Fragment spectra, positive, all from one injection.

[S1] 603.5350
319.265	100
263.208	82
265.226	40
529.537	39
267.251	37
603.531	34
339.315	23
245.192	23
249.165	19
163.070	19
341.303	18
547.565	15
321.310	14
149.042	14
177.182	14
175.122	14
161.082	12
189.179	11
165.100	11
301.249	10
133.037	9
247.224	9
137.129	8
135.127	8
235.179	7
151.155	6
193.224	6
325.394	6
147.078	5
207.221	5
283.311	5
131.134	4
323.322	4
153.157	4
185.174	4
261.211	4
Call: Best ion formula, uncertain: C39H71O4+. Some main peaks are unassigned, so the spectrum may be mixed. It comes off at 1069 s.

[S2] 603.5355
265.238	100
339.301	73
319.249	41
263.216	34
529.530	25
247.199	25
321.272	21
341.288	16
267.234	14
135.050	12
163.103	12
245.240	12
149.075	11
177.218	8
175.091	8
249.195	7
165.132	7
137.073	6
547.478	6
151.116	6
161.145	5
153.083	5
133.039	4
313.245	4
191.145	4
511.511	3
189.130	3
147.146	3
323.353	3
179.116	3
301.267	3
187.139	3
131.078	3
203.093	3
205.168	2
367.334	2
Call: Ion formula C39H71O4+; adduct and structure open. A better scan would help confirm this. Some main peaks are unassigned, so the spectrum may be mixed. It comes off at 1081 s.

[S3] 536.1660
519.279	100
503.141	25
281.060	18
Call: Likely siloxane background ion. A better scan would help confirm this. Confidence 0.93. It comes off at 1139 s.

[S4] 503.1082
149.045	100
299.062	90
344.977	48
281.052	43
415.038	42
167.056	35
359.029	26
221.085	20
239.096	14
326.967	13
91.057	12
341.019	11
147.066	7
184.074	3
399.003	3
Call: By mass alone: 149.045 C5H9O5+, 147.066 C6H11O4+. No formula scored well. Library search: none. It comes off at 1141 s.

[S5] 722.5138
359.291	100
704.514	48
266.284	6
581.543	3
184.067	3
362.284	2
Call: Best ion formula, uncertain: C41H73NO7P+. A better scan would help confirm this. Some main peaks are unassigned, so the spectrum may be mixed. It comes off at 1157 s.

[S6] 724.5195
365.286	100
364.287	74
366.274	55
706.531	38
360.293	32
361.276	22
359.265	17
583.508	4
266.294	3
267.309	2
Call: Best ion formula, uncertain: C41H73NO7P+. The selected precursor is its M+2 isotope peak. It comes off at 1160 s.

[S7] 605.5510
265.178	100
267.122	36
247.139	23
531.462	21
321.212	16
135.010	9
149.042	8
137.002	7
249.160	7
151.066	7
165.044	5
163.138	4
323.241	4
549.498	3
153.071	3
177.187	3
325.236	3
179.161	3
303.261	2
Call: Ion formula C39H73O4+; adduct and structure open. A better scan would help confirm this. It comes off at 1161 s.

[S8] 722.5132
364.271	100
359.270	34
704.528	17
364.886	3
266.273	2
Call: Best ion formula, uncertain: C41H73NO7P+. A better scan would help confirm this. It comes off at 1166 s.

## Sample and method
Source: Homo sapiens
Mass spectrometer: LTQ Orbitrap Velos
Study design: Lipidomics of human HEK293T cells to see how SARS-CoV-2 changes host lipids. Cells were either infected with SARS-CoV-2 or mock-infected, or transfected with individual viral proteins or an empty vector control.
Strain: HEK293T-ACE2
Treatment: mock infection
Material: cells
Project: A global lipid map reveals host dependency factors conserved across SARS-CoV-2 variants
